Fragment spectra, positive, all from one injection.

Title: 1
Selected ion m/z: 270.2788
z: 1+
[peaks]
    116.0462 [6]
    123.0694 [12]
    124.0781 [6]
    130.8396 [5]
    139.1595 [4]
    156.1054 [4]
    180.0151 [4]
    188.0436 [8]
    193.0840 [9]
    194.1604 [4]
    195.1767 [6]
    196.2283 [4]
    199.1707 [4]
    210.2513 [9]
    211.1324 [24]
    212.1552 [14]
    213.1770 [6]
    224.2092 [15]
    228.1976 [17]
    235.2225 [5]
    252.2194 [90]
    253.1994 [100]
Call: Tentative composition C17H36NO+. This scan alone may not settle the call. Eluted at 4745 s.

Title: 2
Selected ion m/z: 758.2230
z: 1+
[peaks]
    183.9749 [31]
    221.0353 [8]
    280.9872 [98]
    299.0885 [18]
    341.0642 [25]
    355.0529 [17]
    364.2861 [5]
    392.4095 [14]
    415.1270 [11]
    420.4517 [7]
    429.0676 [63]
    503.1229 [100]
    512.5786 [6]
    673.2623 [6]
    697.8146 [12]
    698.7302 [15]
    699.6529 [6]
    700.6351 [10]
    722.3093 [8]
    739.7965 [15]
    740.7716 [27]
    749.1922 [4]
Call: Likely siloxane background ion. This scan alone may not settle the call. Eluted at 4784 s.

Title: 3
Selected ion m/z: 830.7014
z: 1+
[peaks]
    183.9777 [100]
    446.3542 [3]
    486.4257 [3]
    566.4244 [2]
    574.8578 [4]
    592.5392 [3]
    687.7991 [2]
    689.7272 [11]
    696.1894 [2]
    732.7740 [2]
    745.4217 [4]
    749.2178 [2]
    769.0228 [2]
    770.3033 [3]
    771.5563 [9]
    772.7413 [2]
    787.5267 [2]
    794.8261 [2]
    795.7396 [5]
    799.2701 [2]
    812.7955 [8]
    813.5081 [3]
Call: Tentative composition C48H97NO7P+. This scan alone may not settle the call. Eluted at 4776 s.

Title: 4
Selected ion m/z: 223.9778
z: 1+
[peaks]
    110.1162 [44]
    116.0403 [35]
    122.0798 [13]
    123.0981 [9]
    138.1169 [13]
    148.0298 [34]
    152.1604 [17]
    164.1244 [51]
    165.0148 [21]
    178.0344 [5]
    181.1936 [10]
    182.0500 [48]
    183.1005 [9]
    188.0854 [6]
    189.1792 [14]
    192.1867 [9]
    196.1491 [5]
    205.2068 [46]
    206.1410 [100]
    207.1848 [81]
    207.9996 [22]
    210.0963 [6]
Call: Likely inorganic or metal-containing ion. This scan alone may not settle the call. Eluted at 4621 s.

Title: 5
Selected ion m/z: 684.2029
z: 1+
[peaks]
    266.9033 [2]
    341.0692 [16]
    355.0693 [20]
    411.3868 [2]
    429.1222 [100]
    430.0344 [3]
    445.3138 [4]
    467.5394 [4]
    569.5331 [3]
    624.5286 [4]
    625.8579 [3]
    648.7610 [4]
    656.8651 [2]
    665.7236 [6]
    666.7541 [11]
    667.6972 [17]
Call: Likely siloxane background ion. This scan alone may not settle the call. Eluted at 4710 s.

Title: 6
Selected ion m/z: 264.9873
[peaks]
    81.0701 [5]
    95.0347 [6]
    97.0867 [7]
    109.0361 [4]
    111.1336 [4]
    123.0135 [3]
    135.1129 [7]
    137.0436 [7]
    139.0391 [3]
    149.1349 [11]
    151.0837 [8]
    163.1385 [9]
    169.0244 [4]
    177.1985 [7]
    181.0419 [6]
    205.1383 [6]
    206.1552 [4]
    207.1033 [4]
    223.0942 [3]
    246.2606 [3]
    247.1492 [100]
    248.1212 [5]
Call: Low-mass fragments fit 95.0347 C3H3N4+. Eluted at 4713 s.

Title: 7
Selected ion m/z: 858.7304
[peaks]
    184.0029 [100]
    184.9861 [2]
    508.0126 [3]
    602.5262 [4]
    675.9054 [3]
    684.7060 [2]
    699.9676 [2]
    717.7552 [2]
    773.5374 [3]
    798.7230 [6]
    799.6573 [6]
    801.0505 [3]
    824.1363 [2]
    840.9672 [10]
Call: Tentative composition C50H101NO7P+. Another ion of the same compound would help confirm this. Eluted at 4881 s.

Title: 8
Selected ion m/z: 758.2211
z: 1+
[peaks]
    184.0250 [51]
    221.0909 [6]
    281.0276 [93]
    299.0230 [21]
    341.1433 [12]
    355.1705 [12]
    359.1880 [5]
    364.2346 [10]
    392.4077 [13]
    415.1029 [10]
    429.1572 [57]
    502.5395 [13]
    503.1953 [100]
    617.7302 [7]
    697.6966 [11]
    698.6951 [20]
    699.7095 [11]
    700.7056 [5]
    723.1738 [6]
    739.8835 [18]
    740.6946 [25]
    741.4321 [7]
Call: Likely siloxane background ion. This scan alone may not settle the call. Eluted at 4664 s.

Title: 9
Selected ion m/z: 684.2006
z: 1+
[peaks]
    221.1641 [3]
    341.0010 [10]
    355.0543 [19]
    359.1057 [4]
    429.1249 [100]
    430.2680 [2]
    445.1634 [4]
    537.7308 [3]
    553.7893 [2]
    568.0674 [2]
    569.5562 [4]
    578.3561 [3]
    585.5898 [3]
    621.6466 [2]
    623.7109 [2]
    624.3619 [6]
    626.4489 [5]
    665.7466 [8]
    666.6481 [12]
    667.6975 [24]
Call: Likely siloxane background ion. This scan alone may not settle the call. Eluted at 4901 s.

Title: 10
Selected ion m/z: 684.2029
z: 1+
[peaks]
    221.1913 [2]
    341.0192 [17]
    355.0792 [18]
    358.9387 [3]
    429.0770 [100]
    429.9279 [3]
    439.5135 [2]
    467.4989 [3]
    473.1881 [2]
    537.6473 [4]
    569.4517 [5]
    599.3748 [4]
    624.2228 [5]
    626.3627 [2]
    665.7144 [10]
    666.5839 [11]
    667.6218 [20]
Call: Likely siloxane background ion. This scan alone may not settle the call. Eluted at 4771 s.

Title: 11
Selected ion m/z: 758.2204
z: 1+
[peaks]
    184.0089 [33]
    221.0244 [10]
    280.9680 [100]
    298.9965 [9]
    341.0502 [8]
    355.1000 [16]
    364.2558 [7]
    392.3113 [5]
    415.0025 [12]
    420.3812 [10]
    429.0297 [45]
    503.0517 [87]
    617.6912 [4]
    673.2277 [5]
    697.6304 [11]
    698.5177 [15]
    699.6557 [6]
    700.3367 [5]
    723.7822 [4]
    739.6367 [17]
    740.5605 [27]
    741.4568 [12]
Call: Likely siloxane background ion. This scan alone may not settle the call. Eluted at 4726 s.

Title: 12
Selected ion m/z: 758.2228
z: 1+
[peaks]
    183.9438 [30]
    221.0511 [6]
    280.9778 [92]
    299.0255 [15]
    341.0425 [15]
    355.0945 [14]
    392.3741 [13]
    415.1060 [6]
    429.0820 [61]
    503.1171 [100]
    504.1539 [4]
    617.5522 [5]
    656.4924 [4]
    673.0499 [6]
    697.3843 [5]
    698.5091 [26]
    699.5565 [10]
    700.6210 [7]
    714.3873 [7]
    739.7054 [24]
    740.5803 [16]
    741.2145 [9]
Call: Likely siloxane background ion. This scan alone may not settle the call. Eluted at 4844 s.

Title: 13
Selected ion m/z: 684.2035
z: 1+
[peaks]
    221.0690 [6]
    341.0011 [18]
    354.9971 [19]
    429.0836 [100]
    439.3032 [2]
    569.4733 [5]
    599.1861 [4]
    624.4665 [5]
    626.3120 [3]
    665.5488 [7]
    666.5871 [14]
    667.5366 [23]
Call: Likely siloxane background ion. This scan alone may not settle the call. Eluted at 4832 s.

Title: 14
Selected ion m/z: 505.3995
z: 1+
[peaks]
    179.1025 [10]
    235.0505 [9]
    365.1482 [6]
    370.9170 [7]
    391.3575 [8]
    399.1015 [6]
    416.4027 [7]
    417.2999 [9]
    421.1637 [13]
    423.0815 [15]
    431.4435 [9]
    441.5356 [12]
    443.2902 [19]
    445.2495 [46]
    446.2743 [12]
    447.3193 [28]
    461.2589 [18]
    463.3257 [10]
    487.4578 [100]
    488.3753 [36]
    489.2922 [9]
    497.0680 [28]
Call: Tentative composition C30H53N2O4+. Eluted at 4878 s.

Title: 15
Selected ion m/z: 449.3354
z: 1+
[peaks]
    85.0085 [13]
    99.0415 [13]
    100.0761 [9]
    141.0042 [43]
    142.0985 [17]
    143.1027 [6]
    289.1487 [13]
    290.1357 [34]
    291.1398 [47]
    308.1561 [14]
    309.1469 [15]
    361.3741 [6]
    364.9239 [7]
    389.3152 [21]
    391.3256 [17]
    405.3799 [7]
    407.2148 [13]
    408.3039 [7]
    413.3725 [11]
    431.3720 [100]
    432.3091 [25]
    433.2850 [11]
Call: Losses from the precursor: NH3 to 432.3091, C2H4O2 to 389.3152. Low-mass fragments fit 100.0761 C5H10NO+. Eluted at 4628 s.

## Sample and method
Organism or sample type: Homo sapiens
Acquired on: LTQ Orbitrap Velos
Study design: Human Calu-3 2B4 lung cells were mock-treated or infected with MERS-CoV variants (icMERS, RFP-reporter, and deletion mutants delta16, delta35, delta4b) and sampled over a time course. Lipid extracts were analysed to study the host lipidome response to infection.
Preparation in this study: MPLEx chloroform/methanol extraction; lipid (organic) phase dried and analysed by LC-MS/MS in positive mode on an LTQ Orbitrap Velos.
Treatment: MERS-CoV delta4b mutant infection
Material: Calu-3 2B4 cells
Time: 3 hours
Method: lipidomics, positive mode
Study: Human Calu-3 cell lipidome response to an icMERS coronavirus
